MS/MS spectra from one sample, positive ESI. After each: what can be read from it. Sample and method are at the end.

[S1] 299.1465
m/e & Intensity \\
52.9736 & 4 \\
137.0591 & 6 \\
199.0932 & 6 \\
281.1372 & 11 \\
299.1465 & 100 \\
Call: Ion formula probably C13H24NaO6+. A better scan would help confirm this. It comes off at 55 s.
Fragment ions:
- 299.1465: C13H24NaO6+ precursor
- 281.1372: C13H22NaO5+
- 137.0591: C8H9O2+

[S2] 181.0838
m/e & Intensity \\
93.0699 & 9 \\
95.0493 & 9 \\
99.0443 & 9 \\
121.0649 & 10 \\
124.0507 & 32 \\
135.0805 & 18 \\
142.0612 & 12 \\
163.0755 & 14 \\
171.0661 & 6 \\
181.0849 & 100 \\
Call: Ion formula probably C10H13O3+. It comes off at 56 s.
Fragment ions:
- 181.0849: C10H13O3+ precursor
- 163.0755: C10H11O2+
- 135.0805: C9H11O+
- 121.0649: C8H9O+
- 99.0443: C5H7O2+
- 95.0493: C6H7O+
- 93.0699: C7H9+

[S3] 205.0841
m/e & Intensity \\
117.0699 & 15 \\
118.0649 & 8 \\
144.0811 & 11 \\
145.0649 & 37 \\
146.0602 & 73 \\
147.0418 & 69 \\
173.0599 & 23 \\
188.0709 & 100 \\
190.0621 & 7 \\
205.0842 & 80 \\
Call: Ion formula probably C10H14NaO3+. A better scan would help confirm this. Much of the strong signal is not assigned to this ion. It comes off at 59 s.

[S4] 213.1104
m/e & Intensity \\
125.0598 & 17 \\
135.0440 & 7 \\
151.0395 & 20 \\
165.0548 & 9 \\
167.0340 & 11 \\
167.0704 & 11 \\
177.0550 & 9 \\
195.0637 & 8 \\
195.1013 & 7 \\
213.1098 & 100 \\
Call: Ion formula probably C9H18NaO4+. The call may need more than this one scan. It comes off at 62 s.

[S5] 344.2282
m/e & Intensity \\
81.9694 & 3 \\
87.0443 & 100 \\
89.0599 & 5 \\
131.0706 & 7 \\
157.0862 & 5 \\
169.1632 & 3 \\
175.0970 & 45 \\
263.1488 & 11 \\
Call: [M+NH4]+ of C14H30O8; best candidate, uncertain: heptaethylene glycol, OCCOCCOCCOCCOCCOCCOCCO. It comes off at 65 s.
Chance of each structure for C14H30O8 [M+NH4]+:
- heptaethylene glycol, OCCOCCOCCOCCOCCOCCOCCO: 0.67
- something else: 0.33
Fragment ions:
- 263.1488: C12H23O6+
- 175.0970: C8H15O4+
- 157.0862: C8H13O3+
- 131.0706: C6H11O3+
- 89.0599: C4H9O2+
- 87.0443: C4H7O2+

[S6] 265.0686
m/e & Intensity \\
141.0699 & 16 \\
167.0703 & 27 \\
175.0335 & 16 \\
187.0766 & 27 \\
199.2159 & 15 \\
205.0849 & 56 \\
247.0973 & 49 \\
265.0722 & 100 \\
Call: Composition C11H14NaO6+; not identified further. Another ion of the same compound would help confirm this. It comes off at 71 s.

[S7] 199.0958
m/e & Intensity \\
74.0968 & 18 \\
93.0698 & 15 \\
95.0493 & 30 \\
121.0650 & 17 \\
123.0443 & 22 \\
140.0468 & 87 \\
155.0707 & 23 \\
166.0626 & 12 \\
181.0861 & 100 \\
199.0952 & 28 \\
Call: Ion formula probably C10H15O4+. A better scan would help confirm this. It comes off at 74 s.
Fragment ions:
- 199.0952: C10H15O4+ precursor
- 181.0861: C10H13O3+
- 166.0626: C9H10O3+•
- 155.0707: C8H11O3+
- 140.0468: C7H8O3+•
- 123.0443: C7H7O2+
- 121.0650: C8H9O+
- 95.0493: C6H7O+
- 93.0698: C7H9+

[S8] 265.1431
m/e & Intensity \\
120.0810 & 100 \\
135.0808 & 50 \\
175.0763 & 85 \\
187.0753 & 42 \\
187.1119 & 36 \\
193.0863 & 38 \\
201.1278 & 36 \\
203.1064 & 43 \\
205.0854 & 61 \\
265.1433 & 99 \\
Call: Precursor loses CH2O2 + H2O to 201.1278. Fragments with one fitting formula: 135.0808 C9H11O+, 120.0810 C8H10N+. Often a marker: 120.0810 (phenylalanine immonium); isomers are possible. No formula scored well. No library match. It comes off at 77 s.

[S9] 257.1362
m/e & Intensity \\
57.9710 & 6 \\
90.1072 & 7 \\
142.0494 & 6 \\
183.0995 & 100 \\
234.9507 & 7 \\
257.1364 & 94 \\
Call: Composition C11H22NaO5+; not identified further. A better scan would help confirm this. It comes off at 83 s.
Chance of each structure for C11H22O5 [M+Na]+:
- Xylarioic acid B, CCC(C)C(O)C(C)(O)C(O)C(C)C(=O)O: 0.13
- Methyl 3,7,9-trihydroxydecanoate, COC(=O)CC(O)CCCC(O)CC(C)O: 0.09
- something else: 0.78
Fragment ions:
- 257.1364: C11H22NaO5+ precursor
- 183.0995: C8H16NaO3+

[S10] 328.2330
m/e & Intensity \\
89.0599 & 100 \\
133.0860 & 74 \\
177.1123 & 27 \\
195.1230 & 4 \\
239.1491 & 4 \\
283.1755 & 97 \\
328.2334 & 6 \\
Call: [M+NH4]+ of C14H30O7; best candidate, uncertain: CCOCCOCCOCCOCCOCCOCCO. Likely class: Organooxygen compounds. It comes off at 85 s.
Chance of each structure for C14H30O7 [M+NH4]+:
- CCOCCOCCOCCOCCOCCOCCO: 0.63
- something else: 0.37
Fragment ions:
- 328.2334: C14H34NO7+ precursor
- 283.1755: C12H27O7+
- 195.1230: C8H19O5+
- 177.1123: C8H17O4+
- 133.0860: C6H13O3+
- 89.0599: C4H9O2+

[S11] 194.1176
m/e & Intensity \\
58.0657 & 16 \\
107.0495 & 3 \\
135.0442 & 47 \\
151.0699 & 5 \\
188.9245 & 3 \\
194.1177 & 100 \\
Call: Likely formula C11H16NO2 ([M]+, ion C11H16NO2+). It comes off at 87 s.
Chance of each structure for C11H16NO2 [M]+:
- (4-carboxyphenyl)methyl-trimethylazanium, C[N+](C)(C)Cc1ccc(C(=O)O)cc1: 0.51
- (3-carboxyphenyl)methyl-trimethylazanium, C[N+](C)(C)Cc1cccc(C(=O)O)c1: 0.06
- something else: 0.43
Fragment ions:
- 194.1177: C11H16NO2+ precursor
- 135.0442: C8H7O2+
- 107.0495: C7H7O+
- 58.0657: C3H8N+

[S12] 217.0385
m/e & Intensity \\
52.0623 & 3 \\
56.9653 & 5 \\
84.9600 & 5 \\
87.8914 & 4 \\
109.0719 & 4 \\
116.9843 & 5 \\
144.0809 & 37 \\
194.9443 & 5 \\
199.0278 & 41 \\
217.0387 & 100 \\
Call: Precursor loses H2O to 199.0278. No formula scored well. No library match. It comes off at 89 s.

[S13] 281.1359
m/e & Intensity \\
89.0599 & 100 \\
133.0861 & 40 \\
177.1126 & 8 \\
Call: Ion formula probably C13H22NaO5+. Another ion of the same compound would help confirm this. It comes off at 92 s.
Fragment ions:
- 177.1126: C8H17O4+
- 133.0861: C6H13O3+
- 89.0599: C4H9O2+

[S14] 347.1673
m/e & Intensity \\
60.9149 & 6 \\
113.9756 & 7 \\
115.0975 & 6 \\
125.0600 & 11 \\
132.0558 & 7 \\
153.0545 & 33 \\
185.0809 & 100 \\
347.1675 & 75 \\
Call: Fragments with one fitting formula: 153.0545 C8H9O3+, 132.0558 C7H6N3+, 125.0600 C7H9O2+, 115.0975 C4H11N4+. No formula scored well. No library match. It comes off at 103 s.

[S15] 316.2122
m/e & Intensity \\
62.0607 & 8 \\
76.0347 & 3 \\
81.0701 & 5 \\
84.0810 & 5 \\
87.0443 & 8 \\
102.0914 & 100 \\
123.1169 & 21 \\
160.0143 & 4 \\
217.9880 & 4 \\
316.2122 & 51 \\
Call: Likely formula C16H29NO5 ([M+H]+, ion C16H30NO5+). Likely class: Fatty Acyls. It comes off at 106 s.
Chance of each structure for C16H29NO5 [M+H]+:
- COC(=O)CCC(=O)OCCN1C(C)(C)CC(O)CC1(C)C: 0.11
- CC1(C)CC(OC(=O)CCCC(=O)O)CC(C)(C)N1CCO (in silico): 0.03
- COC(=O)CCC(=O)OC1CC(C)(C)N(CCO)C(C)(C)C1 (in silico): 0.03
- something else: 0.83
Fragment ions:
- 316.2122: C16H30NO5+ precursor
- 123.1169: C9H15+
- 102.0914: C5H12NO+
- 87.0443: C4H7O2+
- 84.0810: C5H10N+
- 81.0701: C6H9+
- 62.0607: C2H8NO+

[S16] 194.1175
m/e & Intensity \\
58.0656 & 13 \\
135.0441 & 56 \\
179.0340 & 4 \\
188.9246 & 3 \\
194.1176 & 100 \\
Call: Likely formula C11H16NO2 ([M]+, ion C11H16NO2+). It comes off at 111 s.
Chance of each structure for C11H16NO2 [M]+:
- (4-carboxyphenyl)methyl-trimethylazanium, C[N+](C)(C)Cc1ccc(C(=O)O)cc1: 0.48
- (3-carboxyphenyl)methyl-trimethylazanium, C[N+](C)(C)Cc1cccc(C(=O)O)c1: 0.03
- something else: 0.49
Fragment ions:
- 194.1176: C11H16NO2+ precursor
- 135.0441: C8H7O2+
- 58.0656: C3H8N+

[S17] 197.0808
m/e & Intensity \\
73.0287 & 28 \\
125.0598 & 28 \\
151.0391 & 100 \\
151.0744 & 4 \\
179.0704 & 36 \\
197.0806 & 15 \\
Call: [M+H]+ of C10H12O4; best candidate, uncertain: beta-Hydroxypropiovanillone, COc1cc(C(=O)CCO)ccc1O. Likely class: Organooxygen compounds. It comes off at 112 s.
Chance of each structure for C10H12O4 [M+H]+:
- beta-Hydroxypropiovanillone, COc1cc(C(=O)CCO)ccc1O: 0.58
- 3-hydroxy-1-(3-hydroxy-4-methoxyphenyl)propan-1-one, COc1ccc(C(=O)CCO)cc1O: 0.03
- something else: 0.39
Fragment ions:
- 197.0806: C10H13O4+ precursor
- 179.0704: C10H11O3+
- 151.0391: C8H7O3+
- 125.0598: C7H9O2+
- 73.0287: C3H5O2+

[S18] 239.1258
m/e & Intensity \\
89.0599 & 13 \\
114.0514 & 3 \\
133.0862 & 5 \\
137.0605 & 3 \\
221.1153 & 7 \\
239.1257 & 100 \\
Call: Ion formula probably C11H20NaO4+. It comes off at 114 s.
Fragment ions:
- 239.1257: C11H20NaO4+ precursor
- 221.1153: C11H18NaO3+
- 137.0605: C8H9O2+
- 133.0862: C6H13O3+
- 89.0599: C4H9O2+

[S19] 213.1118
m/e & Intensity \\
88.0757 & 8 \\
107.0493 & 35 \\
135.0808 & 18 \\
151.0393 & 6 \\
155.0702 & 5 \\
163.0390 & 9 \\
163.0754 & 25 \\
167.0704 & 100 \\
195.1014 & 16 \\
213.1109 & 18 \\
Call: [M+H]+ of C11H16O4; best candidate, uncertain: 4-(3-hydroxypropyl)-2,6-dimethoxyphenol, COc1cc(CCCO)cc(OC)c1O. Likely class: Phenols. It comes off at 118 s.
Chance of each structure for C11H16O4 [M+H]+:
- 4-(3-hydroxypropyl)-2,6-dimethoxyphenol, COc1cc(CCCO)cc(OC)c1O: 0.66
- something else: 0.34
Fragment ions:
- 213.1109: C11H17O4+ precursor
- 195.1014: C11H15O3+
- 167.0704: C9H11O3+
- 163.0754: C10H11O2+
- 155.0702: C8H11O3+
- 151.0393: C8H7O3+
- 135.0808: C9H11O+
- 107.0493: C7H7O+

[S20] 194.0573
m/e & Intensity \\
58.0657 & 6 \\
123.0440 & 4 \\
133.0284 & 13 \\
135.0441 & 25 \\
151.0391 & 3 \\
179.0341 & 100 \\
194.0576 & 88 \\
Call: Probably not a sample metabolite as such: calcium adduct ion, CaC4H14N2O4+. It comes off at 119 s.

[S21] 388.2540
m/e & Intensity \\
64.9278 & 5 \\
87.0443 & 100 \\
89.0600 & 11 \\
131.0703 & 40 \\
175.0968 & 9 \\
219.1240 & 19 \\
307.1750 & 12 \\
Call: [M+NH4]+ of C16H34O9; best candidate, uncertain: Octaethylene glycol, OCCOCCOCCOCCOCCOCCOCCOCCO. Likely class: Organooxygen compounds. It comes off at 119 s.
Chance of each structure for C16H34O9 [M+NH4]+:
- Octaethylene glycol, OCCOCCOCCOCCOCCOCCOCCOCCO: 0.65
- something else: 0.35
Fragment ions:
- 307.1750: C14H27O7+
- 175.0968: C8H15O4+
- 131.0703: C6H11O3+
- 89.0600: C4H9O2+
- 87.0443: C4H7O2+

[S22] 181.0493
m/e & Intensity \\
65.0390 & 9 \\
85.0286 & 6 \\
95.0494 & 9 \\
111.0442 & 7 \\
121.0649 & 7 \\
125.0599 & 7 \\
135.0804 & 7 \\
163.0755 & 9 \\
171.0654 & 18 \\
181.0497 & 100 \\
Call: [M+H-H2O]+ of C9H10O5; best candidate, uncertain: Syringic acid, COc1cc(C(=O)O)cc(OC)c1O. It comes off at 121 s.
Chance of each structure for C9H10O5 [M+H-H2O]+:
- Syringic acid, COc1cc(C(=O)O)cc(OC)c1O: 0.54
- 3-Hydroxy-4,5-dimethoxybenzoic acid, COc1cc(C(=O)O)cc(O)c1OC: 0.05
- something else: 0.41
Fragment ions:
- 181.0497: C9H9O4+ precursor
- 125.0599: C7H9O2+
- 111.0442: C6H7O2+
- 95.0494: C6H7O+
- 85.0286: C4H5O2+
- 65.0390: C5H5+

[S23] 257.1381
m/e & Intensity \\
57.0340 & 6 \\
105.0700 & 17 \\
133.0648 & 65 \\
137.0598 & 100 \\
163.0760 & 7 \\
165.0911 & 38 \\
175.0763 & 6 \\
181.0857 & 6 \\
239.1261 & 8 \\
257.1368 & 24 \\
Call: [M+H]+ of C13H20O5; best candidate, uncertain: 2-[4-(3-Hydroxypropyl)-2-methoxyphenoxy]-1,3-propanediol, COc1cc(CCCO)ccc1OC(CO)CO. Likely class: Phenol ethers. It comes off at 127 s.
Chance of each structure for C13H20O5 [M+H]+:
- 2-[4-(3-Hydroxypropyl)-2-methoxyphenoxy]-1,3-propanediol, COc1cc(CCCO)ccc1OC(CO)CO: 0.65
- something else: 0.35
Fragment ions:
- 257.1368: C13H21O5+ precursor
- 181.0857: C10H13O3+
- 175.0763: C11H11O2+
- 165.0911: C10H13O2+
- 163.0760: C10H11O2+
- 137.0598: C8H9O2+
- 133.0648: C9H9O+
- 105.0700: C8H9+
- 57.0340: C3H5O+

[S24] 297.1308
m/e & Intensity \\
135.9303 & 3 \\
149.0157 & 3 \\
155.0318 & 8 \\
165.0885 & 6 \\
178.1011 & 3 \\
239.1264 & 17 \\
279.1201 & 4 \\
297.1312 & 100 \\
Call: Likely formula C13H22O6 ([M+Na]+, ion C13H22NaO6+). It comes off at 127 s.
Fragment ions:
- 297.1312: C13H22NaO6+ precursor
- 279.1201: C13H20NaO5+
- 239.1264: C11H20NaO4+
- 165.0885: C8H14NaO2+
- 155.0318: C5H8NaO4+

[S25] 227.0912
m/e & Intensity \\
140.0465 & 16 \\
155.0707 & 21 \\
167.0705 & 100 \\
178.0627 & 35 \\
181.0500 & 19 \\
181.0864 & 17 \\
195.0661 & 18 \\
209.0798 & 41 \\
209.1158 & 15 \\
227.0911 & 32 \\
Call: Likely formula C11H14O5 ([M+H]+, ion C11H15O5+). A better scan would help confirm this. It comes off at 128 s.
Fragment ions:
- 227.0911: C11H15O5+ precursor
- 195.0661: C10H11O4+
- 181.0864: C10H13O3+
- 181.0500: C9H9O4+
- 178.0627: C10H10O3+•
- 167.0705: C9H11O3+
- 155.0707: C8H11O3+
- 140.0465: C7H8O3+•

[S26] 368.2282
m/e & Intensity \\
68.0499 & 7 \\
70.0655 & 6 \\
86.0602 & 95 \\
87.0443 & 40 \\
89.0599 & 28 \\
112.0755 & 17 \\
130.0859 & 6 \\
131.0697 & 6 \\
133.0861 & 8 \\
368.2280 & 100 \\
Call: Ion formula probably C16H34NO8+. It comes off at 128 s.
Chance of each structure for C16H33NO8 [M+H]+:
- NCCCC(=O)OCCOCCOCCOCCOCCOCCO: 0.23
- CC(=O)NCCOCCOCCOCCOCCOCCOCCO (in silico): 0.05
- something else: 0.72
Fragment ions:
- 368.2280: C16H34NO8+ precursor
- 133.0861: C6H13O3+
- 131.0697: C6H11O3+
- 130.0859: C6H12NO2+
- 112.0755: C6H10NO+
- 89.0599: C4H9O2+
- 87.0443: C4H7O2+
- 86.0602: C4H8NO+
- 70.0655: C4H8N+
- 68.0499: C4H6N+

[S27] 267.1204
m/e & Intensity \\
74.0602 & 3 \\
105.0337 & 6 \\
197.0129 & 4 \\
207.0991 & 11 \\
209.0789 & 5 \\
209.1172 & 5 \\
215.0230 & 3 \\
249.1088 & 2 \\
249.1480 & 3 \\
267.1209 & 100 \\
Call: Ion formula probably C12H20NaO5+. It comes off at 128 s.
Fragment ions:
- 267.1209: C12H20NaO5+ precursor
- 209.1172: C12H17O3+
- 209.0789: C9H14NaO4+
- 207.0991: C10H16NaO3+
- 105.0337: C7H5O+

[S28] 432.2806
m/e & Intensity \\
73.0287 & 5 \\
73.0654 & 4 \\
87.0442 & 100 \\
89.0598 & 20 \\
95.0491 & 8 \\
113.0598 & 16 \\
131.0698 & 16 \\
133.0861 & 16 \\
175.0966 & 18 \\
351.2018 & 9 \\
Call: [M+NH4]+ of C18H38O10, probably Nonaethylene glycol, OCCOCCOCCOCCOCCOCCOCCOCCOCCO. It comes off at 130 s.
Chance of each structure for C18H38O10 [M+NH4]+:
- Nonaethylene glycol, OCCOCCOCCOCCOCCOCCOCCOCCOCCO: 0.78
- something else: 0.22
Fragment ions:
- 351.2018: C16H31O8+
- 175.0966: C8H15O4+
- 133.0861: C6H13O3+ from *CCOCCOCCO
- 131.0698: C6H11O3+
- 113.0598: C6H9O2+
- 95.0491: C6H7O+
- 89.0598: C4H9O2+ from *CCOCCO
- 87.0442: C4H7O2+
- 73.0654: C4H9O+
- 73.0287: C3H5O2+

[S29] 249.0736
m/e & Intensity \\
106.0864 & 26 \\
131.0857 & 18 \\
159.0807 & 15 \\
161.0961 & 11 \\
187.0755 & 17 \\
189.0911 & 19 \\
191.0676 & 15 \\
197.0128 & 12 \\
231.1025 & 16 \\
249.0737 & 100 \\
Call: Ion formula probably C11H14NaO5+. A better scan would help confirm this. It comes off at 131 s.

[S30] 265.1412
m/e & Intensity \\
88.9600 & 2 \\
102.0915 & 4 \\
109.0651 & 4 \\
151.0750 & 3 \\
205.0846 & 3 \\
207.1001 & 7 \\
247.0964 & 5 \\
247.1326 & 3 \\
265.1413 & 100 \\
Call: Ion formula probably C13H22NaO4+. A better scan would help confirm this. It comes off at 131 s.
Fragment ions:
- 265.1413: C13H22NaO4+ precursor
- 207.1001: C10H16NaO3+
- 205.0846: C10H14NaO3+
- 151.0750: C9H11O2+
- 109.0651: C7H9O+

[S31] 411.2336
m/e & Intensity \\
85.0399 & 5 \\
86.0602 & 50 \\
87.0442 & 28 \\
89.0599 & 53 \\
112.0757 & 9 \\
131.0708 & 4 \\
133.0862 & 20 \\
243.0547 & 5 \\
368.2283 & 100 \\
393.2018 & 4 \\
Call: Precursor loses HNCO to 368.2283. Fragments with one fitting formula: 133.0862 C6H13O3+, 112.0757 C6H10NO+, 89.0599 C4H9O2+, 87.0442 C4H7O2+, 86.0602 C4H8NO+, 85.0399 C3H5N2O+. Often a marker: 133.0862 (polyethylene glycol unit), 89.0599 (polyethylene glycol unit); isomers are possible. Ranked ion formulas (unconfirmed): C17H35N2O9+ (score 0.40, explains 91%). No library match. It comes off at 131 s.

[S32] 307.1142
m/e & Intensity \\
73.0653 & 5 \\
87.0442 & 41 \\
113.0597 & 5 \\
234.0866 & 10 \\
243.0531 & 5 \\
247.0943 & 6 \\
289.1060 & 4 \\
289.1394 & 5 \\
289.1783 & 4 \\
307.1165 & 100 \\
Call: Likely formula C14H20O6 ([M+Na]+, ion C14H20NaO6+). A better scan would help confirm this. It comes off at 133 s.
Fragment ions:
- 307.1165: C14H20NaO6+ precursor
- 289.1060: C14H18NaO5+
- 247.0943: C12H16NaO4+
- 234.0866: C11H15NaO4+•
- 113.0597: C6H9O2+
- 87.0442: C4H7O2+
- 73.0653: C4H9O+

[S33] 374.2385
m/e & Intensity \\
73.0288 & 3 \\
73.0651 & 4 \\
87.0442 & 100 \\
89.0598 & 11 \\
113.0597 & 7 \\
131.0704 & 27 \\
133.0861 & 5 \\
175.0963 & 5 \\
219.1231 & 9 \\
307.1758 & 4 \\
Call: Ion formula probably C15H36NO9+. It comes off at 133 s.
Chance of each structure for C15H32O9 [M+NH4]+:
- COC(O)COCCOCCOCCOCCOCCOCCO: 0.41
- something else: 0.59
Fragment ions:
- 307.1758: C14H27O7+
- 175.0963: C8H15O4+
- 133.0861: C6H13O3+
- 131.0704: C6H11O3+
- 113.0597: C6H9O2+
- 89.0598: C4H9O2+
- 87.0442: C4H7O2+
- 73.0651: C4H9O+

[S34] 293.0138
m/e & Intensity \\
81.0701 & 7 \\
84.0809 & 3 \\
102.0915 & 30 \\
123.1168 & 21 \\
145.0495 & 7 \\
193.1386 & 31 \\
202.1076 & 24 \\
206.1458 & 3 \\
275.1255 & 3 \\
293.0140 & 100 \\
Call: Composition C9H10N4NaO2S2+; not identified further. Another ion of the same compound would help confirm this. It comes off at 133 s.

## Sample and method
Organism: Homo sapiens
Mass spectrometer: Q Exactive
Sample: method: C18 reverse phase, positive ESI, Q Exactive; clinical group: Staphylococcus aureus device infection; treatment: bacteriophage therapy with antibiotics; extract: ethanol-water (1:1); time: day 13; material: skin swab
Data set: Bacteriophage
